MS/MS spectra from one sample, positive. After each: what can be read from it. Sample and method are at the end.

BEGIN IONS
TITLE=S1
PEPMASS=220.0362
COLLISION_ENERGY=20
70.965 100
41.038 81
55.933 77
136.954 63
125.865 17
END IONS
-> Likely inorganic or metal-containing ion. RT 1520 s.

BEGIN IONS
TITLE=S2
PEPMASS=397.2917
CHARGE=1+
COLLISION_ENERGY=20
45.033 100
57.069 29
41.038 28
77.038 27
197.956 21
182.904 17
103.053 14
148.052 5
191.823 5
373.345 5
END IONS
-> Small ions: 45.033 C2H5O+, 41.038 C3H5+. Ranked ion formulas (unconfirmed): C23H41O5+ (score 0.12, explains 39%). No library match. RT 1520 s.

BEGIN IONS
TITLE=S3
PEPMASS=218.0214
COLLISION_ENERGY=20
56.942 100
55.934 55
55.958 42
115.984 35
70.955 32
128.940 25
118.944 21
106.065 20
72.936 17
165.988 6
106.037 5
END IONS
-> Likely inorganic or metal-containing ion. RT 1520 s.

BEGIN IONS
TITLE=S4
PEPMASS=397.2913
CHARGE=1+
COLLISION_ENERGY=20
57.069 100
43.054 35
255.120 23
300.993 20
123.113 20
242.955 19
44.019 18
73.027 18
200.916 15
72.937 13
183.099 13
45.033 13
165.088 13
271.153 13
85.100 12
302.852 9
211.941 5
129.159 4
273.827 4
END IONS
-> Small ions: 45.033 C2H5O+, 43.054 C3H7+. Formula: undetermined. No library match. RT 1521 s.

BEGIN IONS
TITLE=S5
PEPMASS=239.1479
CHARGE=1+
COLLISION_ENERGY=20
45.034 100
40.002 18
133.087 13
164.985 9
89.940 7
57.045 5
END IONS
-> [M+H]+ of C10H22O6, probably pentaethylene glycol, OCCOCCOCCOCCOCCO. A better scan would help confirm this. RT 1521 s.
Peak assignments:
  45.034 C2H5O+ loss of C8H18O5
Structure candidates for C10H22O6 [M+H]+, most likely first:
  pentaethylene glycol, OCCOCCOCCOCCOCCO (0.76)
  not listed (0.24)

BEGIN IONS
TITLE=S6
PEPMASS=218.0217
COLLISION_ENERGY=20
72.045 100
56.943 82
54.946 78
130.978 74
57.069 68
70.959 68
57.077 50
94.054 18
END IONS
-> Likely inorganic or metal-containing ion. A better scan would help confirm this. RT 1521 s.

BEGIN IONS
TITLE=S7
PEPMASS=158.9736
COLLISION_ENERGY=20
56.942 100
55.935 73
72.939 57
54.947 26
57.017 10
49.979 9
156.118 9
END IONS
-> Likely iron adduct ion: FeC4H7O3+. A better scan would help confirm this. RT 1521 s.

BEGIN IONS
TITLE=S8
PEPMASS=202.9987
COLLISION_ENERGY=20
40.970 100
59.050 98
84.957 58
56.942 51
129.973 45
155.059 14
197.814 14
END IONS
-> Mass differences fit C6H10O4 to 56.942. Formula: undetermined. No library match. RT 1522 s.

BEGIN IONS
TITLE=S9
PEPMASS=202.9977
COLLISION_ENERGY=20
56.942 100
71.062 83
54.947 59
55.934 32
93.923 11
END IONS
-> Likely inorganic or metal-containing ion. RT 1522 s.

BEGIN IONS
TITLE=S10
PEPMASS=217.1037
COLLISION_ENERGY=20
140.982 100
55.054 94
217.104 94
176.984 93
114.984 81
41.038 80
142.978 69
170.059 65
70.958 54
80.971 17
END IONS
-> Likely inorganic or metal-containing ion. A better scan would help confirm this. RT 1522 s.

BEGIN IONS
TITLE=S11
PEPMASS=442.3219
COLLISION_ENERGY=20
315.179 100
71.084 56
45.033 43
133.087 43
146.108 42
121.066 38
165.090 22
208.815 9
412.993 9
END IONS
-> Tentative composition C25H45O6+. What was isolated is the M+1 isotope of that ion. RT 1522 s.

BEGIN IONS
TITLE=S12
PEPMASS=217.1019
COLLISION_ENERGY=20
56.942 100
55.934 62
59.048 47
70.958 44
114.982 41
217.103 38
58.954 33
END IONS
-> Likely inorganic or metal-containing ion. RT 1523 s.

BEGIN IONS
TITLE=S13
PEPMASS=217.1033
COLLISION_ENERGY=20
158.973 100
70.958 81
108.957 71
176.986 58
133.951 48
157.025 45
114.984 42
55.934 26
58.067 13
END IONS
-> Likely inorganic or metal-containing ion. A better scan would help confirm this. RT 1523 s.

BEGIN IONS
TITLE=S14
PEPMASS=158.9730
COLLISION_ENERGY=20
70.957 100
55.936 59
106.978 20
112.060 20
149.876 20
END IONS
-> Likely inorganic or metal-containing ion. RT 1523 s.

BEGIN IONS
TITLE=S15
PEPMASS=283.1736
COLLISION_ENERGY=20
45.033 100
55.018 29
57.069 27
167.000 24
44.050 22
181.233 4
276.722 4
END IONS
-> Likely formula C12H26O7 ([M+H]+, ion C12H27O7+). A better scan would help confirm this. RT 1523 s.
Peak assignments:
  45.033 C2H5O+
  55.018 C3H3O+
  57.069 C4H9+
Structure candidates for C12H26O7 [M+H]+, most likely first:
  Hexaethylene glycol, OCCOCCOCCOCCOCCOCCO (0.18)
  OCCOCC(CCO)(COCCO)COCCO (0.08)
  not listed (0.74)

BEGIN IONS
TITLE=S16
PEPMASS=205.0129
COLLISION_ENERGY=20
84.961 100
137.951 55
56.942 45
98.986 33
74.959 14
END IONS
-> Likely inorganic or metal-containing ion. RT 1523 s.

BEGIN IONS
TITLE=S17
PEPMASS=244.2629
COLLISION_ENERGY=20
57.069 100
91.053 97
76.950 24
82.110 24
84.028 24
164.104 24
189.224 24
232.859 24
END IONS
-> Tentative composition C15H34NO+. RT 1523 s.

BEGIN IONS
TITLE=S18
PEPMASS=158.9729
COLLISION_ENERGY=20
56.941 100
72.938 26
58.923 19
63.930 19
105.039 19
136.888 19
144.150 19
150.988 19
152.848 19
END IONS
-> Likely inorganic or metal-containing ion. RT 1524 s.

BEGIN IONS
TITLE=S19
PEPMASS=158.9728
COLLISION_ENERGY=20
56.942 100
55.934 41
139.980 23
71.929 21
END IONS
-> Likely inorganic or metal-containing ion. RT 1524 s.

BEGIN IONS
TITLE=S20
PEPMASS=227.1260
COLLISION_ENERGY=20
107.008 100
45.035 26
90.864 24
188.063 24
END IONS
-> Tentative composition C12H19O4+. A better scan would help confirm this. Some main peaks are unassigned, so the spectrum may be mixed. RT 1524 s.

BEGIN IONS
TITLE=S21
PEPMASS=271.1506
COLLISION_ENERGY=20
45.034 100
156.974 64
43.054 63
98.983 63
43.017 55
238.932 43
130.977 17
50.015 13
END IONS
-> Small ions: 45.034 C2H5O+, 43.054 C3H7+. Formula: undetermined. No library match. RT 1525 s.

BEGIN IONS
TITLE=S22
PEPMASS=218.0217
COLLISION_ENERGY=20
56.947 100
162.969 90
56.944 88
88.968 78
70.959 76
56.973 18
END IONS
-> Likely inorganic or metal-containing ion. RT 1525 s.

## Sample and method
Organism: Homo sapiens
Acquired on: Bruker TIMS tof MS
Extract: FASP residue (concentrate)
Material: urine
Sample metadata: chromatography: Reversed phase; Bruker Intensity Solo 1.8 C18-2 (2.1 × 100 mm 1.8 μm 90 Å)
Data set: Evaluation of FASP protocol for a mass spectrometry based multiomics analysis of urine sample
